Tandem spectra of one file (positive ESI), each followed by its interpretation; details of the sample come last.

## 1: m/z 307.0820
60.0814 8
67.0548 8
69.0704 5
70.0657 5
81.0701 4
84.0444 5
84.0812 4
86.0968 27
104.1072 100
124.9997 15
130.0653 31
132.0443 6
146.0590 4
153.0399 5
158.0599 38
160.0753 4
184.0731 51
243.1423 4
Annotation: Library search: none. No formula scored well. Fragments with one fitting formula: 130.0653 C9H8N+, 104.1072 C5H14NO+, 86.0968 C5H12N+, 70.0657 C4H8N+, 67.0548 C5H7+, 60.0814 C3H10N+. Elutes at 199 s.

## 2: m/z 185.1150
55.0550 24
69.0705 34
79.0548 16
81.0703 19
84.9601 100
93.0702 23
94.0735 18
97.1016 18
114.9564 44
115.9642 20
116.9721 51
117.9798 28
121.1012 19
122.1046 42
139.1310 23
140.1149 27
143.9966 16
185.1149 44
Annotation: Likely inorganic or metal-containing ion. This scan alone may not settle the call. Confidence 0.78. Elutes at 220 s.

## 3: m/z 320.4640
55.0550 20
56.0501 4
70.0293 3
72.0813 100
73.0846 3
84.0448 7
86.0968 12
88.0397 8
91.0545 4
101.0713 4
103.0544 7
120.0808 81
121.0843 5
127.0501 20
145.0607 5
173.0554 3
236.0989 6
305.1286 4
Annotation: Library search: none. No formula scored well. Fragments with one fitting formula: 103.0544 C8H7+, 88.0397 C3H6NO2+, 86.0968 C5H12N+, 84.0448 C4H6NO+, 72.0813 C4H10N+, 55.0550 C4H7+. Elutes at 212 s.

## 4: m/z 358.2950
67.0548 22 C5H7+
68.0500 72 C4H6N+
70.0657 32 C4H8N+
72.0812 31 C4H10N+
73.0289 26 C3H5O2+
84.0812 66 C5H10N+
86.0968 28 C5H12N+
89.0600 100
91.0545 25 C7H7+
93.0702 26 C7H9+
95.0860 23 C7H11+
118.0649 19 C8H8N+
125.1078 25
130.0652 32 C9H8N+
133.0860 29
146.0597 22
171.1126 35
199.1526 28
Annotation: Ion formula probably C20H40NO4+. Confidence 0.59. Elutes at 222 s.

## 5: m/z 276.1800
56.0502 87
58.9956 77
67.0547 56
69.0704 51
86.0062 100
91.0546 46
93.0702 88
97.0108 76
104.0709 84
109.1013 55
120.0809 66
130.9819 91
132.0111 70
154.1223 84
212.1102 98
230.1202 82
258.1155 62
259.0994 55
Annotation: Composition C13H26NO5+; not identified further. This scan alone may not settle the call. Elutes at 200 s.

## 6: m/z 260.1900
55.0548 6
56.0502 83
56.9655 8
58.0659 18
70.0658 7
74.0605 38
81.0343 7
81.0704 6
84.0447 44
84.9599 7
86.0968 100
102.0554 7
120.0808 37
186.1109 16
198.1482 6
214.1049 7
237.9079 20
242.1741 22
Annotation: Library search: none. No formula scored well. Fragments with one fitting formula: 86.0968 C5H12N+, 81.0704 C6H9+, 70.0658 C4H8N+, 58.0659 C3H8N+, 56.0502 C3H6N+, 55.0548 C4H7+. Elutes at 209 s.

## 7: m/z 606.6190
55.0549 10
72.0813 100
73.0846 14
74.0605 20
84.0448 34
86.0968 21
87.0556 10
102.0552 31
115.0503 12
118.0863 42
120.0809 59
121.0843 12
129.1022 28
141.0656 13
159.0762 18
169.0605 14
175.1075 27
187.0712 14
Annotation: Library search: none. Ranked ion formulas (unconfirmed): C40H80NO2+ (score 0.49, explains 51%). Fragments with one fitting formula: 120.0809 C8H10N+, 118.0863 C5H12NO2+, 102.0552 C4H8NO2+, 87.0556 C3H7N2O+, 86.0968 C5H12N+, 84.0448 C4H6NO+, 74.0605 C3H8NO+, 72.0813 C4H10N+, 55.0549 C4H7+. Elutes at 214 s.

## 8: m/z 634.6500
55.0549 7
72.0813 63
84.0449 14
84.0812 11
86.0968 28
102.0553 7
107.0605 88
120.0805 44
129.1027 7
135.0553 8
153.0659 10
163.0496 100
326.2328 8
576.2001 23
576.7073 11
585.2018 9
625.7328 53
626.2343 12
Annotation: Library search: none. No formula scored well. Fragments with one fitting formula: 102.0553 C4H8NO2+, 86.0968 C5H12N+, 84.0812 C5H10N+, 84.0449 C4H6NO+, 72.0813 C4H10N+, 55.0549 C4H7+. Elutes at 236 s.

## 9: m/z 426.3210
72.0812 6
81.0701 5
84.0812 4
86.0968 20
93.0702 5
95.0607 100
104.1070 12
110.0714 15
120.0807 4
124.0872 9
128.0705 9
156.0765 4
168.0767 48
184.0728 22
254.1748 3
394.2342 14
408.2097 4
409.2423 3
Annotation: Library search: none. No formula scored well. Fragments with one fitting formula: 104.1070 C5H14NO+, 95.0607 C5H7N2+, 86.0968 C5H12N+, 72.0812 C4H10N+. Elutes at 215 s.

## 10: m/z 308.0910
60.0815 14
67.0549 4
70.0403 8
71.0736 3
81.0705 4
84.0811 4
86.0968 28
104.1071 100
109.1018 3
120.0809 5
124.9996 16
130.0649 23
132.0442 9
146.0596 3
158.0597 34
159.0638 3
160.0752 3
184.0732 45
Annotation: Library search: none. Ranked ion formulas (unconfirmed): C18H14NO4+ (score 0.70, explains 91%); C10H18N3O6S+ (score 0.18, explains 100%). Under C18H14NO4+: fragment formulas: 158.0597 C10H8NO+, 132.0442 C8H6NO+, 130.0649 C9H8N+. Elutes at 199 s.

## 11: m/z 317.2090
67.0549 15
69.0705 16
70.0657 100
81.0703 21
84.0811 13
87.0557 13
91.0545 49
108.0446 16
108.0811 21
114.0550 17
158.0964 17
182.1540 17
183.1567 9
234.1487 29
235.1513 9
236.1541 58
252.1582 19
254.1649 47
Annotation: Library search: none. No formula scored well. Fragments with one fitting formula: 114.0550 C5H8NO2+, 108.0811 C7H10N+, 91.0545 C7H7+, 87.0557 C3H7N2O+, 84.0811 C5H10N+, 81.0703 C6H9+, 70.0657 C4H8N+, 69.0705 C5H9+, 67.0549 C5H7+. Elutes at 202 s.

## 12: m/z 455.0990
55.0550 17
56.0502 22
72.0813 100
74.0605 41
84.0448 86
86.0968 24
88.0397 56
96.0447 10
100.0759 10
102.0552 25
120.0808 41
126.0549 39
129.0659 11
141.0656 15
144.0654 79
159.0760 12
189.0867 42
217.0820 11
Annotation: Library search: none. No formula scored well. Fragments with one fitting formula: 102.0552 C4H8NO2+, 88.0397 C3H6NO2+, 86.0968 C5H12N+, 84.0448 C4H6NO+, 74.0605 C3H8NO+, 72.0813 C4H10N+, 56.0502 C3H6N+, 55.0550 C4H7+. Elutes at 216 s.

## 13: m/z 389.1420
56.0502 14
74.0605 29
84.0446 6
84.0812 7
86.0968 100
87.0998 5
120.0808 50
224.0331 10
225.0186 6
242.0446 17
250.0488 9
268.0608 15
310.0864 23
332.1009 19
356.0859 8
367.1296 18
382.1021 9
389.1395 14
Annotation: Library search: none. No formula scored well. Fragments with one fitting formula: 86.0968 C5H12N+, 84.0812 C5H10N+, 84.0446 C4H6NO+, 74.0605 C3H8NO+, 56.0502 C3H6N+. Elutes at 209 s.

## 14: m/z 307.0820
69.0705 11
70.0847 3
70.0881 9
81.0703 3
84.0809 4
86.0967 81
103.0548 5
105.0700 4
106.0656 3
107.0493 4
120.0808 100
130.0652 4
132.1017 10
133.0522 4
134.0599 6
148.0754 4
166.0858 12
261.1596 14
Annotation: Ion formula probably C16H11N4O3+. The call may need more than this one scan. Elutes at 223 s.

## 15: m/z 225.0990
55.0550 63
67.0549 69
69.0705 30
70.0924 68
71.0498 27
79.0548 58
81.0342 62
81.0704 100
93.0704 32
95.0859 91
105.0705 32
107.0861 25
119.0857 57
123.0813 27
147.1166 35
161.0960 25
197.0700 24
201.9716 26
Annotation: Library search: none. Ranked ion formulas (unconfirmed): C9H13N4O3+ (score 0.08, explains 78%). Fragments with one fitting formula: 119.0857 C9H11+, 107.0861 C8H11+, 105.0705 C8H9+, 95.0859 C7H11+, 93.0704 C7H9+, 81.0704 C6H9+, 79.0548 C6H7+, 69.0705 C5H9+, 67.0549 C5H7+, 55.0550 C4H7+. Elutes at 219 s.

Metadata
Organism or sample type: Papio
Instrument: Q Exactive
Preparation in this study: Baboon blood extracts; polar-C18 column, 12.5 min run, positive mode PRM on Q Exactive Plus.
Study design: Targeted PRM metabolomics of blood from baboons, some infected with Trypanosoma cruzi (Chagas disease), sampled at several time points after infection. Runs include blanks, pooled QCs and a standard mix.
Sample: material: blood; method: polar-C18, positive PRM, Q Exactive Plus
Study: Massive UTEP BB Pos PRM 04192019
Repository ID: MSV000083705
